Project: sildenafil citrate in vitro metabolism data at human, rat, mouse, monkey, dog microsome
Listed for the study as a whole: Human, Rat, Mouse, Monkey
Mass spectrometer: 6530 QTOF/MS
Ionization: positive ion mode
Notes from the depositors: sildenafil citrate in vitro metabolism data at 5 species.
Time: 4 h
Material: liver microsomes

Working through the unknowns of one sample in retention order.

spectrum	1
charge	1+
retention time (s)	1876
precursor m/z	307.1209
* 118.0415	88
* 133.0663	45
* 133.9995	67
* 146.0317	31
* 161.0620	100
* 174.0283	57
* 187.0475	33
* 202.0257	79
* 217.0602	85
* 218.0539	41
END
Losses from the precursor: C6H10O4 to 161.0620.

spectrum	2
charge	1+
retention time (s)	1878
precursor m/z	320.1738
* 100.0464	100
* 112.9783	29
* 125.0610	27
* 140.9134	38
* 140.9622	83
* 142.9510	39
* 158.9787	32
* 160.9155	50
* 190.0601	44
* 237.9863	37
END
Unknown.

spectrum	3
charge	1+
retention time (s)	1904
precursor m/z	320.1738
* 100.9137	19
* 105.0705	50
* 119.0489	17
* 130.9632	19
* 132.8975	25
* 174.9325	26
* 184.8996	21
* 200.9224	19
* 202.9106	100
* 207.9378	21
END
Small ions: 105.0705 C8H9+.

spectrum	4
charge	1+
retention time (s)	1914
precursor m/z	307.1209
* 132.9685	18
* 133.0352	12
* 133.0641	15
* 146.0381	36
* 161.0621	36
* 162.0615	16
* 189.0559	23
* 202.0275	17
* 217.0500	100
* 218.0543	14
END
Losses from the precursor: C6H10O4 to 161.0621.

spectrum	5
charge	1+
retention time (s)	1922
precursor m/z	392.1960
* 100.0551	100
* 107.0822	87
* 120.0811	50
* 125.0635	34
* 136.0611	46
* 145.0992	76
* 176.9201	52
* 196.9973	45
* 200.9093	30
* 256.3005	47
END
Small ions: 120.0811 C8H10N+, 107.0822 C3H11N2O2+. Possible markers: 120.0811 (phenylalanine immonium).

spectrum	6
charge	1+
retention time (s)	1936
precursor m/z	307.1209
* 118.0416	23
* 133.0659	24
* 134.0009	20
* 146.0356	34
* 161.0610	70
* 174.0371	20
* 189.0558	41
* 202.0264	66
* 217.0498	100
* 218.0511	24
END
Losses from the precursor: C6H10O4 to 161.0610.

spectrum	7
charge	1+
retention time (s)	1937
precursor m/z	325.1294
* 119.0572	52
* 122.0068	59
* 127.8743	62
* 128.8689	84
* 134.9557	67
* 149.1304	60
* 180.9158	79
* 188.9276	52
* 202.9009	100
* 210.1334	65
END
Unknown.

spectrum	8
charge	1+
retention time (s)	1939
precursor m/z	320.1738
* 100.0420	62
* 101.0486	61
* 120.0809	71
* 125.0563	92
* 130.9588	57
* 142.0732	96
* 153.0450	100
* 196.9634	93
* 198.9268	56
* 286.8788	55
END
Small ions: 120.0809 C8H10N+. Possible markers: 120.0809 (phenylalanine immonium).

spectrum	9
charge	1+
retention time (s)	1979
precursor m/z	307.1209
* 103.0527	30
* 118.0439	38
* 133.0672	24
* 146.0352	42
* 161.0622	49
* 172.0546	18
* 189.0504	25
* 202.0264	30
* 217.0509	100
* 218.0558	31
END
Losses from the precursor: C6H10O4 to 161.0622. Small ions: 146.0352 C7H4N3O+.

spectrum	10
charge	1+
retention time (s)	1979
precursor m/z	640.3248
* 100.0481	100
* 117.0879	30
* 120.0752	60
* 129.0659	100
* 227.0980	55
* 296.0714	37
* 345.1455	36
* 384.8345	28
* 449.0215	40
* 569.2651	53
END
Small ions: 129.0659 C5H9N2O2+.

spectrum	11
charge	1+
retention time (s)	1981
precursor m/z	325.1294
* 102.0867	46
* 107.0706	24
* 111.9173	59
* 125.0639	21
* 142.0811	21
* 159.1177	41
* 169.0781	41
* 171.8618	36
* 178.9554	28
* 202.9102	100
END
Small ions: 159.1177 C12H15+, 107.0706 C4H11O3+.

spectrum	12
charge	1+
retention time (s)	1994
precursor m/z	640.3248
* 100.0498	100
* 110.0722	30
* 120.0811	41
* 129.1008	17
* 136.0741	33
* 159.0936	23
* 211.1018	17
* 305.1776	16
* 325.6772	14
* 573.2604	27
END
Small ions: 120.0811 C8H10N+, 110.0722 C5H8N3+. Possible markers: 120.0811 (phenylalanine immonium), 110.0722 (histidine immonium).

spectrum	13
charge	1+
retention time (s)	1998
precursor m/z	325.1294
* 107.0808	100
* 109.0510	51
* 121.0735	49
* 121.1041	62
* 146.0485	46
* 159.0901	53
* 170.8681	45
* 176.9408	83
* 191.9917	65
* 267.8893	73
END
Small ions: 109.0510 C4H5N4+.

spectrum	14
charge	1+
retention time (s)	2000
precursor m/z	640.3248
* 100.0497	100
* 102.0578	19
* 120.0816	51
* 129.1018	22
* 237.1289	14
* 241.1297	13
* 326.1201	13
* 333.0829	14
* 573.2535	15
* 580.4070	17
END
Small ions: 120.0816 C8H10N+. Possible markers: 120.0816 (phenylalanine immonium).

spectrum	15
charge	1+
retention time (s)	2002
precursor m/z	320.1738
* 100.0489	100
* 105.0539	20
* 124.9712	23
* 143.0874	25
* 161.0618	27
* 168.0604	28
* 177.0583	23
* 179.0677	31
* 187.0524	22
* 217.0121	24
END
Not annotated.

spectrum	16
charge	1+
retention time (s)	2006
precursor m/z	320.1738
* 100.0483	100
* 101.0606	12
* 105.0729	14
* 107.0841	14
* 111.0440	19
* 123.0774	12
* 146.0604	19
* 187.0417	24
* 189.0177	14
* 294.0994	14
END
Small ions: 146.0604 C9H8NO+, 101.0606 C5H9O2+.

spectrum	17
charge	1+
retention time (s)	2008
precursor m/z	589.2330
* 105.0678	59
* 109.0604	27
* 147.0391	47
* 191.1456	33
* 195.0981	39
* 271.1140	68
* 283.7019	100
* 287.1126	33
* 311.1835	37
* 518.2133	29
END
No annotation.

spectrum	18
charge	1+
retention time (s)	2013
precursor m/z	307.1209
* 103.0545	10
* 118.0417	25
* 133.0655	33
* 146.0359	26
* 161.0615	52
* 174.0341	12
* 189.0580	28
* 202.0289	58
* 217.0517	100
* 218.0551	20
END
Losses from the precursor: C6H10O4 to 161.0615. Small ions: 103.0545 C8H7+.

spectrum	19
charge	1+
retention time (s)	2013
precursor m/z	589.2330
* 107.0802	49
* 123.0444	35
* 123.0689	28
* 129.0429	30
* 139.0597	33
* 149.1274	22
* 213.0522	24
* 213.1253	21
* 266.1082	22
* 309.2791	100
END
Small ions: 123.0444 C7H7O2+.

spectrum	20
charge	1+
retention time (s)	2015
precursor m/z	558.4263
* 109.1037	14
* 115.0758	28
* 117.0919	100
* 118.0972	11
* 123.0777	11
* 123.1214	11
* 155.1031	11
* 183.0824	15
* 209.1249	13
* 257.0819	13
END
Small ions: 117.0919 C6H13O2+, 115.0758 C6H11O2+. Formula candidates: C31H57N3NaO4+ (47% of fragment height).

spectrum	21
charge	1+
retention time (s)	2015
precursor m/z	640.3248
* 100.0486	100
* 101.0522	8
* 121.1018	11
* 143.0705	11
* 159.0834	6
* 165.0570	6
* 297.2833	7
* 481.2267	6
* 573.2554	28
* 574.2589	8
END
Small ions: 143.0705 C7H11O3+, 121.1018 C9H13+.

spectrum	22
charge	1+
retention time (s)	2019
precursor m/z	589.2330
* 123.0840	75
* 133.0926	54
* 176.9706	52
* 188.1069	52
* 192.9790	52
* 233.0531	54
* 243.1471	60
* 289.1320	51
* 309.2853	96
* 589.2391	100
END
Not annotated.

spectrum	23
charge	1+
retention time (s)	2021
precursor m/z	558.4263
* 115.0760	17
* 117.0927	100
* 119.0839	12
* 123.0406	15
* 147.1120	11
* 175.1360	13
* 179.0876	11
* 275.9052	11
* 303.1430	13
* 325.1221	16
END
Small ions: 115.0760 C6H11O2+.

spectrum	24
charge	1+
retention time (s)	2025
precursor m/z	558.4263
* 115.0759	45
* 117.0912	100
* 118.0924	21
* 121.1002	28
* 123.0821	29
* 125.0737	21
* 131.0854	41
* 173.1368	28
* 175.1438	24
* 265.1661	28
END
Small ions: 117.0912 C6H13O2+, 115.0759 C6H11O2+.

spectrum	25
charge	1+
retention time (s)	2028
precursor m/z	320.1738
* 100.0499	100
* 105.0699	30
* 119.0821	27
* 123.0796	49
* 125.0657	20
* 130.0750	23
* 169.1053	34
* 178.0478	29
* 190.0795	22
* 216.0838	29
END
Small ions: 119.0821 C4H11N2O2+, 105.0699 C8H9+.

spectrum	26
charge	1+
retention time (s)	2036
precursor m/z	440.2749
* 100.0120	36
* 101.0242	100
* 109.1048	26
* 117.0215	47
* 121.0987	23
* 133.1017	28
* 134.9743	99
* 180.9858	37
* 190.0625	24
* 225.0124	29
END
Small ions: 133.1017 C10H13+, 101.0242 C4H5O3+.

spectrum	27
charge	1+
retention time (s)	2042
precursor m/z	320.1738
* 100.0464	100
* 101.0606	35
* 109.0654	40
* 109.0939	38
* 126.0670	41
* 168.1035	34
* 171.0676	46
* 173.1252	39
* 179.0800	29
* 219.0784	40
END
Small ions: 171.0676 C9H7N4+, 126.0670 C5H8N3O+, 109.0654 C7H9O+.

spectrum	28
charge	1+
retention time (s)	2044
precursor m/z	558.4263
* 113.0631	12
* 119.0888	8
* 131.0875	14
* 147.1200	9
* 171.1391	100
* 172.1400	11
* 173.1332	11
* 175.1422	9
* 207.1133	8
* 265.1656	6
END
Small ions: 173.1332 C13H17+, 171.1391 C10H19O2+.

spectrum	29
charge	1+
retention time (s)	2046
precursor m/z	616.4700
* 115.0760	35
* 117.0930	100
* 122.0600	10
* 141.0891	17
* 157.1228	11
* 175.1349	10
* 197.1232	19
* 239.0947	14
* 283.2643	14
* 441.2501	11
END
Small ions: 157.1228 C9H17O2+, 115.0760 C6H11O2+.

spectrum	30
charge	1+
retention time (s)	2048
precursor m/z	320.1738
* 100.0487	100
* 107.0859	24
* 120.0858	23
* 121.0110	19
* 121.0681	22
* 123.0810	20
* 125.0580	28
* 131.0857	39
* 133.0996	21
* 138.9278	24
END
Small ions: 131.0857 C10H11+, 123.0810 C8H11O+, 107.0859 C8H11+.

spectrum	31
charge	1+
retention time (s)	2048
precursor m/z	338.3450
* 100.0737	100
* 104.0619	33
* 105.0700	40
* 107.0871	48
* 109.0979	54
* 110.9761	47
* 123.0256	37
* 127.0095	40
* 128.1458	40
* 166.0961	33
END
Small ions: 105.0700 C8H9+.

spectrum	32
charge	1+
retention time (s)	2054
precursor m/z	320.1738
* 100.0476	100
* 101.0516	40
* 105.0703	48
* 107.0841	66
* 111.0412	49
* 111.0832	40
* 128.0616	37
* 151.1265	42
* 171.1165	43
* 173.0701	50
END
Small ions: 105.0703 C8H9+.

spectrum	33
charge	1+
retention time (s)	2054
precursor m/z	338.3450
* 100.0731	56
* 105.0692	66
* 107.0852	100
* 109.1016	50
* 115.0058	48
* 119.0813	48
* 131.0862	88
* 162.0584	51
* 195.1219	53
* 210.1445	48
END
Small ions: 131.0862 C10H11+, 109.1016 C8H13+.

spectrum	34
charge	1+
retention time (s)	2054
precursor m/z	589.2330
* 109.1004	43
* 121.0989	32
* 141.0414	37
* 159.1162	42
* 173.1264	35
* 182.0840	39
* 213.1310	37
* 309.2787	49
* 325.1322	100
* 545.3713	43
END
Not annotated.
